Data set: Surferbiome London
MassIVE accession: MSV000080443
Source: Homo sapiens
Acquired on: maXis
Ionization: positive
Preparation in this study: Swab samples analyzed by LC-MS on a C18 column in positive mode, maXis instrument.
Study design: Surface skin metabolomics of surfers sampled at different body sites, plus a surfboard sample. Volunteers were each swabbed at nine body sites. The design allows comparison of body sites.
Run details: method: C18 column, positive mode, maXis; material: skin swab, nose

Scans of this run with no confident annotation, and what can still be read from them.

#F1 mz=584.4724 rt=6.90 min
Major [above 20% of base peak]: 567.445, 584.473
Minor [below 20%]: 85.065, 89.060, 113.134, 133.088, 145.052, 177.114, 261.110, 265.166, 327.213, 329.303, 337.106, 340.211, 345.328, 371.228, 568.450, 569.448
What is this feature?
Best ion formula, uncertain: C30H66NO9+.

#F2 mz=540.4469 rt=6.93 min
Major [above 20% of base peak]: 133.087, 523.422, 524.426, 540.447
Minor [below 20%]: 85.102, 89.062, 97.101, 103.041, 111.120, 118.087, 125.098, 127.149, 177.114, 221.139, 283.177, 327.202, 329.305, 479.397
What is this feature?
Best ion formula, uncertain: C28H62NO8+. This scan alone may not settle the call.

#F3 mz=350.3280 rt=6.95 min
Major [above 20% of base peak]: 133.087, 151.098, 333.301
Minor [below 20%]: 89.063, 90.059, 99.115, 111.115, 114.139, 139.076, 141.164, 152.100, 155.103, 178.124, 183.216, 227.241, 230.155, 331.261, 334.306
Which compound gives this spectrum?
Best ion formula, uncertain: C19H44NO4+. This scan alone may not settle the call.

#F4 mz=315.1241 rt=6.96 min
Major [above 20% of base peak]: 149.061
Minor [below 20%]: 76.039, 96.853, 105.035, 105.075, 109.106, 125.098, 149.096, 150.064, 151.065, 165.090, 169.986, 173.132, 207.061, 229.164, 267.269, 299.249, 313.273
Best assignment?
The ion is C18H19O5+. This scan alone may not settle the call.

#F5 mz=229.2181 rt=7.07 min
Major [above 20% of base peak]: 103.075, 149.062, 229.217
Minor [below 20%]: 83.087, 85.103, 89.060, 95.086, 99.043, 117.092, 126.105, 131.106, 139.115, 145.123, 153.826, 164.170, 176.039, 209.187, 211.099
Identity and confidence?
The ion is C14H29O2+. This scan alone may not settle the call.

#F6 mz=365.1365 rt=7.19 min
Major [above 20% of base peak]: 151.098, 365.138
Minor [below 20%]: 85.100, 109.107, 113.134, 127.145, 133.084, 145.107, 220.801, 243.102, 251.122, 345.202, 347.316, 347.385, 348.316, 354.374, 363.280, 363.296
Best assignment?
By mass alone: 145.107 C5H13N4O+, 85.100 C6H13+.

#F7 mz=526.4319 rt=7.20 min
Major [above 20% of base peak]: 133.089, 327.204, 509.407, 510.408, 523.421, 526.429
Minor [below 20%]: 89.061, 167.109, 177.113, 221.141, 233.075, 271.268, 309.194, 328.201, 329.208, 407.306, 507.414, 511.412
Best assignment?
Best ion formula, uncertain: C27H60NO8+. This scan alone may not settle the call.

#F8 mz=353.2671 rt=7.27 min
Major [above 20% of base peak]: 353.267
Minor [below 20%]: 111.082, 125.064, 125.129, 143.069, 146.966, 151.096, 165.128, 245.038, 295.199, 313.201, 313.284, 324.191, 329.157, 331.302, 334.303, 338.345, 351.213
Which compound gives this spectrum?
The ion is C19H38NaO4+. This ion alone may not settle the call. Some main peaks are unassigned, so the spectrum may be mixed.

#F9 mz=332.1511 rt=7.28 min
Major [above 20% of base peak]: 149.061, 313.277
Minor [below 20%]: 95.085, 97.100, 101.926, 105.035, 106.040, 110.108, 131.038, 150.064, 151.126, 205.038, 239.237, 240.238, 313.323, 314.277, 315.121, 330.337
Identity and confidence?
Best ion formula, uncertain: C18H22NO5+. This scan alone may not settle the call. Some main peaks are unassigned, so the spectrum may be mixed.

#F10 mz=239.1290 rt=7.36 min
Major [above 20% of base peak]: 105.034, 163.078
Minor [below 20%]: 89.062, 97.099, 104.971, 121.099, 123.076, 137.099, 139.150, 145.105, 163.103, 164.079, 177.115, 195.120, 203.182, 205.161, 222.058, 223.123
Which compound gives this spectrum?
The ion is C13H19O4+. This scan alone may not settle the call. Some main peaks are unassigned, so the spectrum may be mixed.

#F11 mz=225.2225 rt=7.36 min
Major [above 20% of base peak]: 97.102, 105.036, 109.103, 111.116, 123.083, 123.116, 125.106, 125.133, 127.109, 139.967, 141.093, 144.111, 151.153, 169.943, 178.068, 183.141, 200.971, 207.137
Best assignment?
The ion is C15H29O+. This scan alone may not settle the call. Some main peaks are unassigned, so the spectrum may be mixed.

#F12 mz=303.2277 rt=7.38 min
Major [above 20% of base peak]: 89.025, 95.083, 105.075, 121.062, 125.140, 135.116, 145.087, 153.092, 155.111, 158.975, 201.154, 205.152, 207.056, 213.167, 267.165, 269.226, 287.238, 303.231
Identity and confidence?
By mass alone: 135.116 C10H15+.

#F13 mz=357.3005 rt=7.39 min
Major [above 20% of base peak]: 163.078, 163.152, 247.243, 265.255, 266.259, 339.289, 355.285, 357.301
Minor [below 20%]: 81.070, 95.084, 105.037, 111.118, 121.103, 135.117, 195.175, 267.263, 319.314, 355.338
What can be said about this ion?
The ion is C21H41O4+.

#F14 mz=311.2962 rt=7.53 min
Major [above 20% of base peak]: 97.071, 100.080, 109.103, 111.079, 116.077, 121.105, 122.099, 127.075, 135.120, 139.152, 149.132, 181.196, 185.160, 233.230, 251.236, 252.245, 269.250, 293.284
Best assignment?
Best ion formula, uncertain: C20H39O2+. This scan alone may not settle the call. Some main peaks are unassigned, so the spectrum may be mixed.

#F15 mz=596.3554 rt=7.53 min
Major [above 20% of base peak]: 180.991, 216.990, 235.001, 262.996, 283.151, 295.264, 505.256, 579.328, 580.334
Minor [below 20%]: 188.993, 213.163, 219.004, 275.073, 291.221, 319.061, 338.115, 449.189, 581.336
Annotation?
Precursor loses NH3 to 579.328.

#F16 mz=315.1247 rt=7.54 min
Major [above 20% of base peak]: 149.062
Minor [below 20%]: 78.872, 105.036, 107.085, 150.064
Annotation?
Best ion formula, uncertain: C18H19O5+. This scan alone may not settle the call. Some main peaks are unassigned, so the spectrum may be mixed.

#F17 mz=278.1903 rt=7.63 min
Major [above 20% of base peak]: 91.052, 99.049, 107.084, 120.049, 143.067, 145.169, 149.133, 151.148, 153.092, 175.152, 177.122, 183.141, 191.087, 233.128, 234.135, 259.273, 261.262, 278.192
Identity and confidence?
By mass alone: 145.169 C8H21N2+.

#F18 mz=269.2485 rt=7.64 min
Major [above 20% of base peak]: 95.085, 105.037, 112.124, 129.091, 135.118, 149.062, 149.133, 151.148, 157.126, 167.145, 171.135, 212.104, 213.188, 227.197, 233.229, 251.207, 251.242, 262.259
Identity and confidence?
Best ion formula, uncertain: C17H33O2+. Some main peaks are unassigned, so the spectrum may be mixed.

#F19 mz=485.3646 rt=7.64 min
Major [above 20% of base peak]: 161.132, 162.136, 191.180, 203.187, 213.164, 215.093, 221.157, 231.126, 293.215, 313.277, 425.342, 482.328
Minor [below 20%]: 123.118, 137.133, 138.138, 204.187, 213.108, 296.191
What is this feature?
Best ion formula, uncertain: C31H49O4+. Some main peaks are unassigned, so the spectrum may be mixed.

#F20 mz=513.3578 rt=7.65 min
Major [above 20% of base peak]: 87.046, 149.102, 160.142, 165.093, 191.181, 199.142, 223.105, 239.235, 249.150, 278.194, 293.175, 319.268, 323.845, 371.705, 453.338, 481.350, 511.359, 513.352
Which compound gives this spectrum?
Best ion formula, uncertain: C32H49O5+. This scan alone may not settle the call. Some main peaks are unassigned, so the spectrum may be mixed.

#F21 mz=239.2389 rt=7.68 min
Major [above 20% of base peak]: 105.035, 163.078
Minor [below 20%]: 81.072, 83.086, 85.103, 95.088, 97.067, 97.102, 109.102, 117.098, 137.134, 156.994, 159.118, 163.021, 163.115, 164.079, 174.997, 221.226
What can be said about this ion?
Best ion formula, uncertain: C16H31O+. This scan alone may not settle the call. Some main peaks are unassigned, so the spectrum may be mixed.

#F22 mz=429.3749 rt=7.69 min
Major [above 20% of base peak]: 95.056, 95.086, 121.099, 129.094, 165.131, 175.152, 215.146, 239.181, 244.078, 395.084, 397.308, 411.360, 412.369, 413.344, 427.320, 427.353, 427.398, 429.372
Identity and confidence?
Best ion formula, uncertain: C29H49O2+. Some main peaks are unassigned, so the spectrum may be mixed.

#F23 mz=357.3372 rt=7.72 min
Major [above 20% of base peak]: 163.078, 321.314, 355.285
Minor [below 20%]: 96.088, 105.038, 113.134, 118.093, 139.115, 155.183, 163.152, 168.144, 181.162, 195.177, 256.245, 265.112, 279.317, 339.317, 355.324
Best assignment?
The ion is C22H45O3+. This scan alone may not settle the call. Some main peaks are unassigned, so the spectrum may be mixed.

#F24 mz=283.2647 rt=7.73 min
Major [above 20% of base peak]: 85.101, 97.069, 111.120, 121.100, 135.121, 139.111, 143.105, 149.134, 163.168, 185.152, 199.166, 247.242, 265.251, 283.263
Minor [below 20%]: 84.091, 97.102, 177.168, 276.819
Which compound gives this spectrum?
The ion is C18H35O2+. Some main peaks are unassigned, so the spectrum may be mixed.

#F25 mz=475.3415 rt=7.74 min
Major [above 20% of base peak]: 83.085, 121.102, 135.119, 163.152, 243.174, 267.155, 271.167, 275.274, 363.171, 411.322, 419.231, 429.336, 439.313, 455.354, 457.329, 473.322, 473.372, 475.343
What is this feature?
The ion is C29H47O5+. Some main peaks are unassigned, so the spectrum may be mixed.
